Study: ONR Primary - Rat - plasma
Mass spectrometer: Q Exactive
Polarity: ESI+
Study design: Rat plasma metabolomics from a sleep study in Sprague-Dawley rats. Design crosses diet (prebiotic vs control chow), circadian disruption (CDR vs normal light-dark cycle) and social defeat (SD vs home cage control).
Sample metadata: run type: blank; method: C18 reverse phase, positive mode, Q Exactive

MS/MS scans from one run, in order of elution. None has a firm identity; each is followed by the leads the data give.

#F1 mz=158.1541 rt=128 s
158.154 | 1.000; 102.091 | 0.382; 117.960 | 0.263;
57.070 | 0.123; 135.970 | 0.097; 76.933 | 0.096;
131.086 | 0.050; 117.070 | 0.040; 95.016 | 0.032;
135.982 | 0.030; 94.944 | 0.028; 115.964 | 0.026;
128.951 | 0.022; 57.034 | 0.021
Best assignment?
C9H20NO+; most likely C9H19NO as [M+H]+. No structure assigned.

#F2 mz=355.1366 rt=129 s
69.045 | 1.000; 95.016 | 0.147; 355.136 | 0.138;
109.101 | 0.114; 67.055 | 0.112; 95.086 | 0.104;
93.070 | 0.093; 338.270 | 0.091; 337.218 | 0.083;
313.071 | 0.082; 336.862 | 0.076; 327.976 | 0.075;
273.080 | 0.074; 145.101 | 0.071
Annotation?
Small ions: 145.101 C11H13+, 109.101 C8H13+, 95.086 C7H11+, 93.070 C7H9+, 69.045 C3H5N2+, 67.055 C5H7+. No confident formula. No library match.

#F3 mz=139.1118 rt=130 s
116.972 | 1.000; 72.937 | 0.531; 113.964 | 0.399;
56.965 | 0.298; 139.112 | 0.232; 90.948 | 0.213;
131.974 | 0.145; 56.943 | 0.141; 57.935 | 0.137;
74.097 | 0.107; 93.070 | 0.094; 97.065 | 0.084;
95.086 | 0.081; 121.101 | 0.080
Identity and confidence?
Best ion formula, uncertain: C9H15O+. This spectrum alone may not be enough to confirm it. Some main peaks are unassigned, so the spectrum may be mixed.

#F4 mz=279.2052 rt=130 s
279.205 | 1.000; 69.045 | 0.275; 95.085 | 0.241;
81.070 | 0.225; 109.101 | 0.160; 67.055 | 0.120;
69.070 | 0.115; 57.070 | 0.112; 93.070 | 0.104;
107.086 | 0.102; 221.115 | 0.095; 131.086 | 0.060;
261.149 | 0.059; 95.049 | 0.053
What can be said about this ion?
Small ions: 131.086 C10H11+, 109.101 C8H13+, 107.086 C8H11+, 95.085 C7H11+, 93.070 C7H9+, 81.070 C6H9+, 69.070 C5H9+, 69.045 C3H5N2+, 67.055 C5H7+, 57.070 C4H9+. Candidate ion formulas, none certain: C16H27N2O2+ 0.13. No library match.

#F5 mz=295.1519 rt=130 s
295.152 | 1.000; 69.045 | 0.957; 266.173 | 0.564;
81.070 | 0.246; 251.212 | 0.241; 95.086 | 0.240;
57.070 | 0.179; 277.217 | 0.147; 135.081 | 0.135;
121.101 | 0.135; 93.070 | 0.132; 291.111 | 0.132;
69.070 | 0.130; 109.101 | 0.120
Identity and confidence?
Small ions: 121.101 C9H13+, 109.101 C8H13+, 95.086 C7H11+, 93.070 C7H9+, 81.070 C6H9+, 69.070 C5H9+, 69.045 C3H5N2+, 57.070 C4H9+. No confident formula. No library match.

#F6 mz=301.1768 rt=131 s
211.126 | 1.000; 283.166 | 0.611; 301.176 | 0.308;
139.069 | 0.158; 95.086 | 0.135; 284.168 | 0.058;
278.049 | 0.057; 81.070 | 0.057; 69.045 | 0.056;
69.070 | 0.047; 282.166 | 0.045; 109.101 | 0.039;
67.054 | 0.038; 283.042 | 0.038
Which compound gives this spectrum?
Mass differences fit H2O to 283.166. Small ions: 95.086 C7H11+, 81.070 C6H9+, 69.045 C3H5N2+. No confident formula. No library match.

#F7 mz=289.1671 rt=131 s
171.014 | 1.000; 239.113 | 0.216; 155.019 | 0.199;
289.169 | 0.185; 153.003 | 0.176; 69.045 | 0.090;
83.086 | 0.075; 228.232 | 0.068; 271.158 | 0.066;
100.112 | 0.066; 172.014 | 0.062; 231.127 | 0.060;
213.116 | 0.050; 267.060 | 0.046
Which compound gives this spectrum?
Small ions: 100.112 C6H14N+, 83.086 C6H11+, 69.045 C3H5N2+. No confident formula. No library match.

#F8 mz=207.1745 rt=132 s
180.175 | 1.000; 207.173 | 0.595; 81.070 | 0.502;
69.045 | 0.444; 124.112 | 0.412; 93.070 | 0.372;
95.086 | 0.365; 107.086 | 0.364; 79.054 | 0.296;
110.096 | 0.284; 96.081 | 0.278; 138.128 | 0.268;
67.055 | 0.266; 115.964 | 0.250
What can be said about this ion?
Small ions: 138.128 C9H16N+, 107.086 C8H11+, 95.086 C7H11+, 93.070 C7H9+, 81.070 C6H9+, 79.054 C6H7+, 67.055 C5H7+. No confident formula. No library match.

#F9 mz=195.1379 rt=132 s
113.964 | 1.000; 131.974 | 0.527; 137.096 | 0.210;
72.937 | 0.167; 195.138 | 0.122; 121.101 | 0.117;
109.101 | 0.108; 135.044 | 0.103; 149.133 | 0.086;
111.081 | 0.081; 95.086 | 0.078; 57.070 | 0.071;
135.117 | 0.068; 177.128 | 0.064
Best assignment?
Composition C12H19O2+; not identified further. Some main peaks are unassigned, so the spectrum may be mixed.

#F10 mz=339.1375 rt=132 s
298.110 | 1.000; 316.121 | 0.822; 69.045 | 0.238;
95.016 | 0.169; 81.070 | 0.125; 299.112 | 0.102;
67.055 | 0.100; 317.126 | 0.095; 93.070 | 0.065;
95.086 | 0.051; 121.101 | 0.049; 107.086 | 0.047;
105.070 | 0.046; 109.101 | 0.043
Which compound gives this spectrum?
Small ions: 95.086 C7H11+, 93.070 C7H9+, 81.070 C6H9+, 69.045 C3H5N2+, 67.055 C5H7+. No confident formula. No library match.

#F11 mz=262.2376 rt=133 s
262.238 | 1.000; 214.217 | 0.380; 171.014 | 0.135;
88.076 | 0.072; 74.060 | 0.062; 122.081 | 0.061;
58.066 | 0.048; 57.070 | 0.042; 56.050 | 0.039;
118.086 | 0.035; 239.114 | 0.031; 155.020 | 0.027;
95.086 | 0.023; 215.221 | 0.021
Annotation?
[M+H]+ of C14H31NO3; a weak lead is N,N-bis(2-hydroxyethyl)decan-1-amine oxide, CCCCCCCCCC[N+]([O-])(CCO)CCO or something close to it.
Peaks:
56.050 C3H6N+
57.070 C4H9+
58.066 C3H8N+
74.060 C3H8NO+
88.076 C4H10NO+
95.086 C7H11+
118.086 C5H12NO2+
122.081 C4H12NO3+
214.217 C13H28NO+ (CH4O2 lost)
262.238 precursor
Candidates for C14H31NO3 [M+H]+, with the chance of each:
N,N-bis(2-hydroxyethyl)decan-1-amine oxide, CCCCCCCCCC[N+]([O-])(CCO)CCO: 0.61
not listed: 0.39

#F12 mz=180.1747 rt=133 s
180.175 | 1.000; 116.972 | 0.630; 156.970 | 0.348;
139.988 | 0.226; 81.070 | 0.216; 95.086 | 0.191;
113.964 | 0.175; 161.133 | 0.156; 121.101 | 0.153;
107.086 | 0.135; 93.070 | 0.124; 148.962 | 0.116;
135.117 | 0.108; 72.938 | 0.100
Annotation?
Best ion formula, uncertain: C12H22N+. This spectrum alone may not be enough to confirm it.

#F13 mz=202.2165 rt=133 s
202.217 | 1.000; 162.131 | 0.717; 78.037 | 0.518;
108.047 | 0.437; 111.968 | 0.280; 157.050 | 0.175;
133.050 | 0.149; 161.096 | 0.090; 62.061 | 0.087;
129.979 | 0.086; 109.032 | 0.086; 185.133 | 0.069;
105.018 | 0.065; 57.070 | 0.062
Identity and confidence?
Best ion formula, uncertain: C12H28NO+.

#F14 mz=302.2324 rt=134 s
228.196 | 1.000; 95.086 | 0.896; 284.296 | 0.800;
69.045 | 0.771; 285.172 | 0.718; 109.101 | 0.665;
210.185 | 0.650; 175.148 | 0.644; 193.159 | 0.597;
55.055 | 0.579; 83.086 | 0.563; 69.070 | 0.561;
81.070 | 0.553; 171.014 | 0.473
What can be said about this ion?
Best ion formula, uncertain: C16H32NO4+.
Peaks:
55.055 C4H7+
69.070 C5H9+
81.070 C6H9+
83.086 C6H11+
95.086 C7H11+
109.101 C8H13+
175.148 C13H19+
193.159 C13H21O+
210.185 C13H24NO+ (C3H8O3 lost)
228.196 C13H26NO2+ (C3H6O2 lost)

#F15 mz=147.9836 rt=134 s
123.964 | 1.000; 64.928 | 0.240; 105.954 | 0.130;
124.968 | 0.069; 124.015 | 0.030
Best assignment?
Reads as inorganic or metal-containing ion.

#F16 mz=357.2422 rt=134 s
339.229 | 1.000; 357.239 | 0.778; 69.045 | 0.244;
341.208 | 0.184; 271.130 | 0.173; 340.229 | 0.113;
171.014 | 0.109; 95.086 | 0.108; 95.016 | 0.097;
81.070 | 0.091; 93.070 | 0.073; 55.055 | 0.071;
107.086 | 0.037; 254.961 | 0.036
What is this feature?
Small ions: 95.086 C7H11+, 93.070 C7H9+, 81.070 C6H9+, 69.045 C3H5N2+, 55.055 C4H7+. No confident formula. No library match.

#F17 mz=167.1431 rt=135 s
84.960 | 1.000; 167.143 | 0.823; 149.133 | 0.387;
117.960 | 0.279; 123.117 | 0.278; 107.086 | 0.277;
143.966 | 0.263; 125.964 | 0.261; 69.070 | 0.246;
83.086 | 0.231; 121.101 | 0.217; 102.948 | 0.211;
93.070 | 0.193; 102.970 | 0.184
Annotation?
Composition C11H19O+; not identified further.

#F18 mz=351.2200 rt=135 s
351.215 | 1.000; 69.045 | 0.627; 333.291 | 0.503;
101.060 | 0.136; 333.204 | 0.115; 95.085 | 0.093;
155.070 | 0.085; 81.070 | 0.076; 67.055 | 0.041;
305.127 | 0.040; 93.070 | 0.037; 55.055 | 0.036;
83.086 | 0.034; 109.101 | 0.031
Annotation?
Small ions: 95.085 C7H11+, 93.070 C7H9+, 83.086 C6H11+, 81.070 C6H9+, 69.045 C3H5N2+, 67.055 C5H7+, 55.055 C4H7+. No confident formula. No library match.

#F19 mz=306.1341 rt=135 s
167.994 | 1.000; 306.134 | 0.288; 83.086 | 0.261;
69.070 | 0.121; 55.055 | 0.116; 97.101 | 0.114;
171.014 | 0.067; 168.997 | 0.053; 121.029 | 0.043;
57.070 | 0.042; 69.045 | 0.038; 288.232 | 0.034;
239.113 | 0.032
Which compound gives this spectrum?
Best ion formula, uncertain: C17H24NS2+.
Peaks:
55.055 C4H7+
57.070 C4H9+
69.070 C5H9+
83.086 C6H11+
97.101 C7H13+
167.994 C7H6NS2+
306.134 precursor

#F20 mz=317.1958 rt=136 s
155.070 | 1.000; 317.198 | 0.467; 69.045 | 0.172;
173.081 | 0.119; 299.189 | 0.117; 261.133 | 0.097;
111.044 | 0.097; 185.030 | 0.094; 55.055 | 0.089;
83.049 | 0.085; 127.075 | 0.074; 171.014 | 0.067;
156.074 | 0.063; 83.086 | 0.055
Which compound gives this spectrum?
Best ion formula, uncertain: C16H29O6+.
Peaks:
55.055 C4H7+
83.049 C5H7O+
83.086 C6H11+
111.044 C6H7O2+
127.075 C7H11O2+
155.070 C8H11O3+
173.081 C8H13O4+
261.133 C12H21O6+ (C4H8 lost)
317.198 precursor
Candidates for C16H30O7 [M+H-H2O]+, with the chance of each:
6-[2-[2-(2-butoxyethoxy)ethoxy]ethoxy]-6-oxohexanoic acid, CCCCOCCOCCOCCOC(=O)CCCCC(=O)O: 0.18
CCCCOCCOCCOC(=O)CCCCC(=O)OCCO (in silico): 0.06
not listed: 0.76

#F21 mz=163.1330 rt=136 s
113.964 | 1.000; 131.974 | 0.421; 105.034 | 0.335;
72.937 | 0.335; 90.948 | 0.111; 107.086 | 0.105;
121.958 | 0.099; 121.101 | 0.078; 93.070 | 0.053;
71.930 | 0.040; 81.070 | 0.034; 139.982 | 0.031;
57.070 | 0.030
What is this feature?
Best ion formula, uncertain: C8H19O3+. This spectrum alone may not be enough to confirm it. Some main peaks are unassigned, so the spectrum may be mixed.

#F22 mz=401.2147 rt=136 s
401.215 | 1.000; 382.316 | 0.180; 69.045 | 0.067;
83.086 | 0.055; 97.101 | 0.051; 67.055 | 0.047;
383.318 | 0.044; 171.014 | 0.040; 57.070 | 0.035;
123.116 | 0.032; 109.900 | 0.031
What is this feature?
Small ions: 123.116 C9H15+, 97.101 C7H13+, 83.086 C6H11+, 69.045 C3H5N2+, 67.055 C5H7+, 57.070 C4H9+. No confident formula. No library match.

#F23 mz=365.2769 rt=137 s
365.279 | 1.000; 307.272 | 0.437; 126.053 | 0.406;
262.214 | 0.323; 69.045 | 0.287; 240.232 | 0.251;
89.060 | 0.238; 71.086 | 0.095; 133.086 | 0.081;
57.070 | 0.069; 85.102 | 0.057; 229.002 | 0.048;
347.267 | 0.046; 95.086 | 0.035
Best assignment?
Mass differences fit H2O to 347.267. Small ions: 95.086 C7H11+, 89.060 C4H9O2+, 85.102 C6H13+, 71.086 C5H11+, 69.045 C3H5N2+, 57.070 C4H9+. No confident formula. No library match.

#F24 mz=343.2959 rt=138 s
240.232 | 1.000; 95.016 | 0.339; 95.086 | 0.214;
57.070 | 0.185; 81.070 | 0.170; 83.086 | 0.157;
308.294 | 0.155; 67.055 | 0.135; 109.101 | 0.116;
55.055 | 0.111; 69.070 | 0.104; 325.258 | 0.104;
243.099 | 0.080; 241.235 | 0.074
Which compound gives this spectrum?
Small ions: 109.101 C8H13+, 95.086 C7H11+, 83.086 C6H11+, 81.070 C6H9+, 69.070 C5H9+, 67.055 C5H7+, 57.070 C4H9+, 55.055 C4H7+. No confident formula. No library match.

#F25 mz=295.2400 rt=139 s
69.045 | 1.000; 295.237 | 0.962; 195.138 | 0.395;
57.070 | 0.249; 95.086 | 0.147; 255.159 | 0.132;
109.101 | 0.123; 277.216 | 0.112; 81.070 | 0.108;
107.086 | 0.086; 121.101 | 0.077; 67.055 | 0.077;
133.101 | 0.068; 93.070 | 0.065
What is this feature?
Small ions: 133.101 C10H13+, 121.101 C9H13+, 109.101 C8H13+, 107.086 C8H11+, 95.086 C7H11+, 93.070 C7H9+, 81.070 C6H9+, 69.045 C3H5N2+, 67.055 C5H7+, 57.070 C4H9+. No confident formula. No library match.

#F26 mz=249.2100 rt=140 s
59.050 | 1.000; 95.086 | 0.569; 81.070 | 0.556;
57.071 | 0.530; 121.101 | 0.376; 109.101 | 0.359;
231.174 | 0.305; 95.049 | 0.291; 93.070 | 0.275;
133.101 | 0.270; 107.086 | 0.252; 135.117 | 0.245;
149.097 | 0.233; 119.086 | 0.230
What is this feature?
Small ions: 57.071 C4H9+. No confident formula. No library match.

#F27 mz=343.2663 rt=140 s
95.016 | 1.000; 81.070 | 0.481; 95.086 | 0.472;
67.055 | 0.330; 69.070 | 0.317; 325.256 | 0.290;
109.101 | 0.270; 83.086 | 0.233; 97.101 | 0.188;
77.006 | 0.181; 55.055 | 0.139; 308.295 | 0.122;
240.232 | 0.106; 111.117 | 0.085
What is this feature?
Best ion formula, uncertain: C20H39O2S+.
Peaks:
55.055 C4H7+
67.055 C5H7+
69.070 C5H9+
77.006 C2H5OS+
81.070 C6H9+
83.086 C6H11+
95.016 C2H7O2S+
95.086 C7H11+
97.101 C7H13+
109.101 C8H13+
111.117 C8H15+
325.256 C20H37OS+ (H2O lost)
Candidates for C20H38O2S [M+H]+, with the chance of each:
CCCCCC=CCC=CCCCCCCCCS(=O)CCO (in silico): 0.16
not listed: 0.84

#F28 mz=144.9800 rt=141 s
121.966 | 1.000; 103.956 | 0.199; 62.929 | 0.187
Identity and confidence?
Reads as inorganic or metal-containing ion. A better scan would help confirm this.

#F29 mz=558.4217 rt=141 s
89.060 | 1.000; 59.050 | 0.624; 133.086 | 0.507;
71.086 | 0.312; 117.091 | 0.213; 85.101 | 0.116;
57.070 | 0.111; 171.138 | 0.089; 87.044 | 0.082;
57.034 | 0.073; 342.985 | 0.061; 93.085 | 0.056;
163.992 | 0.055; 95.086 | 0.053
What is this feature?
[M+NH4]+ of C27H56O10; a weak lead is CCCCCCCCCOCCOCCOCCOCCOCCOCCOCCOCCOCCO or something close to it. Class: Organooxygen compounds.
Peaks:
57.034 C3H5O+
57.070 C4H9+
59.050 C3H7O+
71.086 C5H11+
85.101 C6H13+
87.044 C4H7O2+
89.060 C4H9O2+
95.086 C7H11+
117.091 C6H13O2+
133.086 C6H13O3+
171.138 C10H19O2+
Candidates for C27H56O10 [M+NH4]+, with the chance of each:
CCCCCCCCCOCCOCCOCCOCCOCCOCCOCCOCCOCCO: 0.12
not listed: 0.88
